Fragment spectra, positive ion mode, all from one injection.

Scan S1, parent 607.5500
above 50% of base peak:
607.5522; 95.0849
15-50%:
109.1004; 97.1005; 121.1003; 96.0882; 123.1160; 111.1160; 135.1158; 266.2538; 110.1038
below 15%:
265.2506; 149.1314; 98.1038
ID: Small ions: 149.1314 C11H17+, 135.1158 C10H15+, 123.1160 C9H15+, 121.1003 C9H13+, 111.1160 C8H15+, 109.1004 C8H13+, 97.1005 C7H13+, 95.0849 C7H11+. Ranked ion formulas (unconfirmed): C41H71N2O+, score 0.25. Observed at 28.1 min.

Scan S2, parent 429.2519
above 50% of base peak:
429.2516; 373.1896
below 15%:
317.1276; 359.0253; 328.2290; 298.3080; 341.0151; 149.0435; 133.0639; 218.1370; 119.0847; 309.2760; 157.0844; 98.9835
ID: Mass differences fit C4H8 to 373.1896. Ranked ion formulas (unconfirmed): C26H38O3P+, score 0.23. Observed at 27.5 min.

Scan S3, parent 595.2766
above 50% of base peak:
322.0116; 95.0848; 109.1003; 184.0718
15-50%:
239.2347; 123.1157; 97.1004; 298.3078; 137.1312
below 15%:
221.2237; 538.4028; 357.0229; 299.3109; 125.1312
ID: Small ions: 137.1312 C10H17+, 125.1312 C9H17+, 123.1157 C9H15+, 109.1003 C8H13+, 97.1004 C7H13+, 95.0848 C7H11+. Observed at 27.6 min.

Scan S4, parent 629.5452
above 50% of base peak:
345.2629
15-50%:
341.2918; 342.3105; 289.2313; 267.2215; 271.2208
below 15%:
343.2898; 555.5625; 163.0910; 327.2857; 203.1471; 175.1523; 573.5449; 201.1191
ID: Best ion formula, uncertain: C41H73O4+. Some main peaks are unassigned, so the spectrum may be mixed. Observed at 27.2 min.

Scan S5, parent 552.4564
above 50% of base peak:
552.4578 [C33H62NO5+ precursor]
15-50%:
298.3080 [C19H40NO+]
below 15%:
534.4478 [C33H60NO4+]; 342.2248 [C18H32NO5+]; 195.1364 [C12H19O2+]; 281.1724 [C16H25O4+]; 270.2770 [C17H36NO+]; 324.2145 [C18H30NO4+]; 184.0720; 316.3185 [C19H42NO2+]; 225.1105 [C12H17O4+]; 270.2404 [C16H32NO2+]; 133.0848; 104.1062 [C5H14NO+]
ID: Best ion formula, uncertain: C33H62NO5+. This scan alone may not settle the call. Observed at 28.0 min.

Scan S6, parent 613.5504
above 50% of base peak:
501.2353
15-50%:
95.0849 [C7H11+]; 133.1001 [C10H13+]; 445.1743; 327.2865 [C20H39O3+]; 203.1775 [C15H23+]; 109.1002 [C8H13+]; 119.0846 [C9H11+]; 91.0536 [C7H7+]; 97.1005 [C7H13+]; 613.5545 [C41H73O3+ precursor]; 269.2243 [C20H29+]; 107.0846 [C8H11+]; 287.2346 [C20H31O+]
ID: Best ion formula, uncertain: C41H73O3+. Observed at 27.7 min.
Ranked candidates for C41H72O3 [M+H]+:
  CCCCCC=CCC=CCC=CCC=CCCCC(=O)OC(=O)CCCCCCCCCCCCCCCCCCCC (in silico) (0.09)
  CCCCCC=CCC=CCC=CCC=CCCCC(=O)OCC(=O)CCCCCCCCCCCCCCCCCCC (in silico) (0.03)
  CCCCCC=CCC=CCC=CCC=CCCCC(=O)OCCCCCCCCCCCCCCCCCCCCC=O (in silico) (0.03)
  something else (0.85)

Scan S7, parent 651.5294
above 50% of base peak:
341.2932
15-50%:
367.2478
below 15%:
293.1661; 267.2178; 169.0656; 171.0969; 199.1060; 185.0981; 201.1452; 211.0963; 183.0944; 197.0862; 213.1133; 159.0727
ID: The ion is C43H71O4+. This scan alone may not settle the call. Some main peaks are unassigned, so the spectrum may be mixed. Observed at 25.8 min.

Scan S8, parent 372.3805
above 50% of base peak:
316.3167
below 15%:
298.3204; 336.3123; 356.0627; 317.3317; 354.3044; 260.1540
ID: Best ion formula, uncertain: C23H50NO2+. This scan alone may not settle the call. Some main peaks are unassigned, so the spectrum may be mixed. Observed at 27.6 min.

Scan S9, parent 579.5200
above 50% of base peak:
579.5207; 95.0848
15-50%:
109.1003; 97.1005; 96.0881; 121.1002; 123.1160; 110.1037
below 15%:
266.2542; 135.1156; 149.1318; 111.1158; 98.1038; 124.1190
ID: Best ion formula, uncertain: C37H69O4+. Observed at 26.8 min.

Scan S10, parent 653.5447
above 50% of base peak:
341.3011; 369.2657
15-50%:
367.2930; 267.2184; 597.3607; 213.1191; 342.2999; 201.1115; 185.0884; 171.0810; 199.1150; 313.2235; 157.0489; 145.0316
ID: The ion is C43H73O4+. This scan alone may not settle the call. Observed at 26.9 min.

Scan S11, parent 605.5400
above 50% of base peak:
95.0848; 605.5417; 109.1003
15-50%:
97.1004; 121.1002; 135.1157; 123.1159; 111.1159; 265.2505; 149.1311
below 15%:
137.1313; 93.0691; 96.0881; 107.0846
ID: Small ions: 149.1311 C11H17+, 137.1313 C10H17+, 135.1157 C10H15+, 123.1159 C9H15+, 121.1002 C9H13+, 111.1159 C8H15+, 109.1003 C8H13+, 107.0846 C8H11+, 97.1004 C7H13+, 95.0848 C7H11+, 93.0691 C7H9+. Ranked ion formulas (unconfirmed): C34H73N2O6+, score 0.19. Observed at 26.7 min.

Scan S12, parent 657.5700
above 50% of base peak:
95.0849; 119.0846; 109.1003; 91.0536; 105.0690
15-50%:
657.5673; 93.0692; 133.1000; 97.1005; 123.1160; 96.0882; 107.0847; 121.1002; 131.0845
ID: Small ions: 133.1000 C10H13+, 131.0845 C10H11+, 123.1160 C9H15+, 121.1002 C9H13+, 119.0846 C9H11+, 109.1003 C8H13+, 107.0847 C8H11+, 105.0690 C8H9+, 97.1005 C7H13+, 95.0849 C7H11+, 93.0692 C7H9+, 91.0536 C7H7+. Often a marker: 91.0536 (benzyl or tropylium); isomers are possible. Ranked ion formulas (unconfirmed): C38H77N2O6+, score 0.23. Observed at 28.1 min.

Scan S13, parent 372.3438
above 50% of base peak:
372.3441 [C22H46NO3+ precursor]
15-50%:
129.0900 [C7H13O2+]; 270.2771 [C17H36NO+]
below 15%:
190.1425; 316.3189; 298.3084
ID: The ion is C22H46NO3+. This scan alone may not settle the call. Observed at 25.9 min.

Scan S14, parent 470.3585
above 50% of base peak:
229.0838 [C14H13O3+]
15-50%:
285.1461 [C18H21O3+]; 298.3076 [C19H40NO+]; 355.2242 [C23H31O3+]; 187.0735 [C12H11O2+]; 367.2245; 414.2599
below 15%:
243.1359 [C16H19O2+]; 270.2765 [C17H36NO+]; 299.1979 [C20H27O2+]; 341.2112; 199.1320 [C11H19O3+]; 109.1001 [C8H13+]; 234.1564
ID: The ion is C30H48NO3+. This scan alone may not settle the call. Observed at 25.9 min.

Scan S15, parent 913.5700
above 50% of base peak:
283.0166 [C6H13NaO9P+]
15-50%:
284.0198; 285.0215; 913.5732 [C47H87NaO13P+ precursor]
below 15%:
631.5508; 653.5352; 369.2747; 219.0997 [C13H15O3+]; 341.3005; 184.0717; 275.1617 [C17H23O3+]; 219.1724 [C15H23O+]; 259.1675 [C17H23O2+]; 630.5438
ID: C47H87NaO13P+; most likely C47H87O13P as [M+Na]+. No structure assigned. Observed at 27.4 min.

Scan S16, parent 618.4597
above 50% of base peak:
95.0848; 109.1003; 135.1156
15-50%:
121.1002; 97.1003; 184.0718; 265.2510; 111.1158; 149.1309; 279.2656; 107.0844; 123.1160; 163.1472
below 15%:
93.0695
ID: Small ions: 163.1472 C12H19+, 149.1309 C11H17+, 135.1156 C10H15+, 123.1160 C9H15+, 121.1002 C9H13+, 111.1158 C8H15+, 109.1003 C8H13+, 107.0844 C8H11+, 97.1003 C7H13+, 95.0848 C7H11+, 93.0695 C7H9+. Ranked ion formulas (unconfirmed): C37H65NO4P+, score 0.13. Observed at 26.9 min.

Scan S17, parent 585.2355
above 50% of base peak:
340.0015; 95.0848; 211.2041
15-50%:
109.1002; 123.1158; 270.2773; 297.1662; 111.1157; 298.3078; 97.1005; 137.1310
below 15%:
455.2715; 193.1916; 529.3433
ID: Small ions: 137.1310 C10H17+, 123.1158 C9H15+, 111.1157 C8H15+, 109.1002 C8H13+, 97.1005 C7H13+, 95.0848 C7H11+. Observed at 28.4 min.

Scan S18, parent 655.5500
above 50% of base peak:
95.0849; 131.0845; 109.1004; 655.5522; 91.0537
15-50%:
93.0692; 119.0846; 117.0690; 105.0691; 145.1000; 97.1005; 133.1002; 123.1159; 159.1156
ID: Small ions: 159.1156 C12H15+, 145.1000 C11H13+, 133.1002 C10H13+, 131.0845 C10H11+, 123.1159 C9H15+, 119.0846 C9H11+, 117.0690 C9H9+, 109.1004 C8H13+, 105.0691 C8H9+, 97.1005 C7H13+, 95.0849 C7H11+, 93.0692 C7H9+, 91.0537 C7H7+. Often a marker: 91.0537 (benzyl or tropylium); isomers are possible. Ranked ion formulas (unconfirmed): C45H71N2O+, score 0.27. Observed at 26.4 min.

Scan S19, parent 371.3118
above 50% of base peak:
111.0431 [C6H7O2+]; 129.0535 [C6H9O3+]
15-50%:
101.0589 [C5H9O2+]; 147.0638 [C6H11O4+]
below 15%:
285.0082; 327.0107; 144.0175; 285.7290; 192.8194; 91.9206; 165.9387; 116.0074; 114.8440
ID: Likely Di(2-ethylhexyl) adipate, CCCCC(CC)COC(=O)CCCCC(=O)OCC(CC)CCCC (C22H42O4, [M+H]+). Observed at 26.4 min.
Ranked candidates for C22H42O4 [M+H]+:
  Di(2-ethylhexyl) adipate, CCCCC(CC)COC(=O)CCCCC(=O)OCC(CC)CCCC (0.76)
  Dioctyl adipate, CCCCCCCCOC(=O)CCCCC(=O)OCCCCCCCC (0.07)
  something else (0.17)

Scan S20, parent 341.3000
above 50% of base peak:
341.3021 [C21H41O3+ precursor]
15-50%:
95.0848 [C7H11+]; 109.1003 [C8H13+]
below 15%:
97.1004 [C7H13+]; 285.2763 [C18H37O2+]; 123.1158 [C9H15+]; 111.1159 [C8H15+]; 121.1002 [C9H13+]; 285.1456; 103.0745 [C5H11O2+]; 137.1314 [C10H17+]; 135.1157 [C10H15+]; 267.2659 [C18H35O+]; 285.1815
ID: C21H41O3+; most likely C21H40O3 as [M+H]+. No structure assigned. Observed at 25.5 min.

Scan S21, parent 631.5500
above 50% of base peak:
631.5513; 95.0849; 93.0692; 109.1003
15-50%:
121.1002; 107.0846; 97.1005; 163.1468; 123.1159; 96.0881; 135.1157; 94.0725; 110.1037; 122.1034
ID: Small ions: 163.1468 C12H19+, 135.1157 C10H15+, 123.1159 C9H15+, 121.1002 C9H13+, 109.1003 C8H13+, 107.0846 C8H11+, 97.1005 C7H13+, 95.0849 C7H11+, 93.0692 C7H9+. Ranked ion formulas (unconfirmed): C43H71N2O+, score 0.14. Observed at 27.0 min.

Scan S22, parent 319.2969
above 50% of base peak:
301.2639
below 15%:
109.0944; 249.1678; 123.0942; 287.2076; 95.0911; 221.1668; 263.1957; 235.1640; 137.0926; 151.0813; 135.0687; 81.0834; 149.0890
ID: The ion is C22H39O+. This scan alone may not settle the call. Some main peaks are unassigned, so the spectrum may be mixed. Observed at 26.4 min.

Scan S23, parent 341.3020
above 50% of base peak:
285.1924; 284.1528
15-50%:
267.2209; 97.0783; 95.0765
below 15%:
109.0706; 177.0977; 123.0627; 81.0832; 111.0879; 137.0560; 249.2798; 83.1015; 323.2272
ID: The ion is C21H41O3+. This scan alone may not settle the call. Some main peaks are unassigned, so the spectrum may be mixed. Observed at 26.5 min.

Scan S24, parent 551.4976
above 50% of base peak:
551.4988 [C35H67O4+ precursor]; 95.0848 [C7H11+]
15-50%:
109.1003 [C8H13+]; 239.2350 [C16H31O+]; 123.1158 [C9H15+]; 97.1004 [C7H13+]
below 15%:
533.4344; 137.1313 [C10H17+]; 111.1159 [C8H15+]; 221.2244 [C16H29+]; 151.1467 [C11H19+]; 125.1315 [C9H17+]; 165.1623 [C12H21+]; 271.2802
ID: The ion is C35H67O4+. Observed at 25.6 min.

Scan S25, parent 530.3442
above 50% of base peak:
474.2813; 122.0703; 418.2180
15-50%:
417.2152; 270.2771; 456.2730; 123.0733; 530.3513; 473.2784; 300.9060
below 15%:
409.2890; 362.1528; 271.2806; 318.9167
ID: Mass differences fit C4H8 to 474.2813. Small ions: 122.0703 C6H8N3+. Observed at 25.5 min.

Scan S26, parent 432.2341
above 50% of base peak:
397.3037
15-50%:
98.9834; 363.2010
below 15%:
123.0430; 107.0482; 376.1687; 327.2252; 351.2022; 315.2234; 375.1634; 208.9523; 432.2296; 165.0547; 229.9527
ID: Best ion formula, uncertain: C24H34NO6+. This scan alone may not settle the call. Some main peaks are unassigned, so the spectrum may be mixed. Observed at 28.2 min.

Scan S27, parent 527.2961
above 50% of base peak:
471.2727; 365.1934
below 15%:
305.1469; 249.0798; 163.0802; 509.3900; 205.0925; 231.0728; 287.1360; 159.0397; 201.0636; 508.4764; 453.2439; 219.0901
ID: Best ion formula, uncertain: C31H43O7+. This scan alone may not settle the call. Observed at 27.7 min.

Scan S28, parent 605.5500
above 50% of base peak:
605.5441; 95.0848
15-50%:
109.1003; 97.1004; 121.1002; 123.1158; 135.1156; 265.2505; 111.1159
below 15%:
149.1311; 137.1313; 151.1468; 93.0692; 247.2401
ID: Small ions: 151.1468 C11H19+, 149.1311 C11H17+, 137.1313 C10H17+, 135.1156 C10H15+, 123.1158 C9H15+, 121.1002 C9H13+, 111.1159 C8H15+, 109.1003 C8H13+, 97.1004 C7H13+, 95.0848 C7H11+, 93.0692 C7H9+. Observed at 27.9 min.

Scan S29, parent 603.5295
above 50% of base peak:
95.0849 [C7H11+]; 109.1003 [C8H13+]
15-50%:
121.1002 [C9H13+]; 97.1004 [C7H13+]; 93.0692 [C7H9+]; 135.1156 [C10H15+]; 123.1158 [C9H15+]; 107.0847 [C8H11+]
below 15%:
149.1311 [C11H17+]; 111.1158 [C8H15+]; 147.1157 [C11H15+]; 137.1315 [C10H17+]; 133.1000 [C10H13+]; 105.0691 [C8H9+]
ID: C39H71O4+; most likely C39H72O5 as [M+H-H2O]+. No structure assigned. Observed at 27.8 min.

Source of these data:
Sample origin: Homo sapiens
Mass spectrometer: LTQ Orbitrap Velos
Preparation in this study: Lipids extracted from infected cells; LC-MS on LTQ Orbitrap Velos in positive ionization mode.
Dose: MOI 5
Material: cells
Treatment: mock infection
Time: 24 h post-infection
Strain: 2B4
Method: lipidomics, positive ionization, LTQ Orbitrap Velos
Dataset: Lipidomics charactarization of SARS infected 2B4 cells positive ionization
Keywords: proteomics
Repository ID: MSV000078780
